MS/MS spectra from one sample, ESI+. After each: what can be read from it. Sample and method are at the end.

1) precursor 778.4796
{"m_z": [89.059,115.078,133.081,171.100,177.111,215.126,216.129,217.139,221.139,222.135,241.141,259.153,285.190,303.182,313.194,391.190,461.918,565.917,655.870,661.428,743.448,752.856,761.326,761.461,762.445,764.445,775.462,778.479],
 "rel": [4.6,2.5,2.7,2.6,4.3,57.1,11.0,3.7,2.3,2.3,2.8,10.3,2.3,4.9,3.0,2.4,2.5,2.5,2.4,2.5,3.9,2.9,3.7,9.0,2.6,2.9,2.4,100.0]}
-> Tentative composition C35H72NO17+. Retention 4.0 min.
Ranked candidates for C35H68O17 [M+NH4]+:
- C#CCOCCOCCOCCOCCOCCOCCOCCOCCOCCOCCOCCOCCOCCOCCOCCOCCO: 0.33
- none of these: 0.67
Assigned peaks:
- 778.479: C35H72NO17+ precursor
- 762.445: C34H68NO17+ loss of CH4
- 391.190: C25H27O4+
- 313.194: C24H25+
- 259.153: C13H23O5+
- 241.141: C13H21O4+
- 215.126: C11H19O4+
- 171.100: C9H15O3+
- 89.059: C4H9O2+

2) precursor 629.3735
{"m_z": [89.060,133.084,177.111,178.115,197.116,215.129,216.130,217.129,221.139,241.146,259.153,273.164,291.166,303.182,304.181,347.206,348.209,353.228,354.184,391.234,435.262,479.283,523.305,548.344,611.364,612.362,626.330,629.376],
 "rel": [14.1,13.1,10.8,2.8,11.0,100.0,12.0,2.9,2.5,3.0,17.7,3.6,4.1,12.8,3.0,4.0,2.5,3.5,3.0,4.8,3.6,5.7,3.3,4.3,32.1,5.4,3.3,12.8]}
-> Tentative composition C29H57O14+. This scan alone may not settle the call. Retention 3.9 min.

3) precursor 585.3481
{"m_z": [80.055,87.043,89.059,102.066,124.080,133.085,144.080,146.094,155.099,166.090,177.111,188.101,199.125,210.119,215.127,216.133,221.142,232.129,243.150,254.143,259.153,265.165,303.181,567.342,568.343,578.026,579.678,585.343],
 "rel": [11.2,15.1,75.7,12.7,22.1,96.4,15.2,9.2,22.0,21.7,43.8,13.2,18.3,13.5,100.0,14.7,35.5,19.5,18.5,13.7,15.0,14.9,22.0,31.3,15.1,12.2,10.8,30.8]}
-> Tentative composition C27H53O13+. Retention 3.9 min.
Ranked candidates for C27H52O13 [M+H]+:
- C#CCOCCOCCOCCOCCOCCOCCOCCOCCOCCOCCOCCOCCO: 0.18
- CC=C(C)C(=O)OCCOCCOCCOCCOCCOCCOCCOCCOCCOCCOCCO: 0.05
- O=C(O)CCCCCCCC(=O)OCCOCCOCCOCCOCCOCCOCCOCCOCCO (in silico): 0.03
- none of these: 0.74
Assigned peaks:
- 585.343: C27H53O13+ precursor
- 265.165: C12H25O6+
- 259.153: C13H23O5+
- 215.127: C11H19O4+
- 133.085: C6H13O3+
- 89.059: C4H9O2+

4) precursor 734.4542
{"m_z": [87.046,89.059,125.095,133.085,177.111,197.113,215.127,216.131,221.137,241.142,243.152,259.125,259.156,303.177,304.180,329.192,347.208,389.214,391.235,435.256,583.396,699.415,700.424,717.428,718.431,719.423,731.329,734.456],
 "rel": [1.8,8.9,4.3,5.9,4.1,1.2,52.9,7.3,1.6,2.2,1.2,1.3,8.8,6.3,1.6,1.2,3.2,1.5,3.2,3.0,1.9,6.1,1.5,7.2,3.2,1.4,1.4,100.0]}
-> Tentative formulas, best first: C37H65N3NaO10+, score 0.08. Precursor loses NH3 to 717.428, H2O + NH3 to 699.415. Fragments with one fitting formula: 89.059 C4H9O2+. Retention 4.0 min.

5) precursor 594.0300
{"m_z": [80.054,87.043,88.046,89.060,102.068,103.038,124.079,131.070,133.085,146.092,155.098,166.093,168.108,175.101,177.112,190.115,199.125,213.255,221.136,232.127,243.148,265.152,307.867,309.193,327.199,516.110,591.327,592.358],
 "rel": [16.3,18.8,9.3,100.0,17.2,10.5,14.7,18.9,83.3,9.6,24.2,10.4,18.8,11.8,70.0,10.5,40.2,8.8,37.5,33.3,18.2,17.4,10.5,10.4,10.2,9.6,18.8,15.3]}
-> Fragments with one fitting formula: 131.070 C6H11O3+, 103.038 C4H7O3+, 89.060 C4H9O2+, 87.043 C4H7O2+. Retention 3.9 min.

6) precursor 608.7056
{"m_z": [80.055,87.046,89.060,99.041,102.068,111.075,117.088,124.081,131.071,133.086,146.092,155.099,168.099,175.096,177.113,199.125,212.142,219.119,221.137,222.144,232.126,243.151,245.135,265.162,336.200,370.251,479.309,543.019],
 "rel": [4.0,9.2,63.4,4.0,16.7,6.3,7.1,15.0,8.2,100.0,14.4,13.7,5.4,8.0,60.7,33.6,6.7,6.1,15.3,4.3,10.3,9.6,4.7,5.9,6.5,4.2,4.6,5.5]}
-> Fragments with one fitting formula: 133.086 C6H13O3+, 89.060 C4H9O2+. Retention 4.0 min.

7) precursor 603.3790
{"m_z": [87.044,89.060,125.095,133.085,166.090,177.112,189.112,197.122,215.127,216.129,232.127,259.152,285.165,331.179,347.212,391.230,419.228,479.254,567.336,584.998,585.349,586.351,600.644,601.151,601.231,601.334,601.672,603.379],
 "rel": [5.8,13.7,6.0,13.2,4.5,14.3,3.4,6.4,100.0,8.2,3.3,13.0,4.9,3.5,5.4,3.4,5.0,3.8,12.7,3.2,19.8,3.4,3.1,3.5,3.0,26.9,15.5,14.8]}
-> Fragments with one fitting formula: 89.060 C4H9O2+, 87.044 C4H7O2+. Retention 3.9 min.

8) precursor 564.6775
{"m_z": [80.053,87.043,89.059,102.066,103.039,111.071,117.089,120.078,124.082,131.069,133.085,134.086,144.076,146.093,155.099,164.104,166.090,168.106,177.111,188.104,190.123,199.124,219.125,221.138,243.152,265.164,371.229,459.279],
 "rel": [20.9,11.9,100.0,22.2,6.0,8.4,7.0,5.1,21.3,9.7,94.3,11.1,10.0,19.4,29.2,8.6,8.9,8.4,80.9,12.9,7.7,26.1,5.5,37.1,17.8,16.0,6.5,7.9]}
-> Fragments with one fitting formula: 103.039 C4H7O3+, 89.059 C4H9O2+, 87.043 C4H7O2+. Retention 3.9 min.

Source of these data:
Species: Homo sapiens
Instrument: maXis impact HD
Preparation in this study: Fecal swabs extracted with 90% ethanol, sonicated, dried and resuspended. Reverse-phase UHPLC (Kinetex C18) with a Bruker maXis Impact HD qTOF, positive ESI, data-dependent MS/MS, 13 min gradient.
Material: stool (fecal swab)
Method: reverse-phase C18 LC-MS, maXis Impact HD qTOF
Extract: 90% ethanol-water
Project: American Gut Phase 1 - Metabolomics
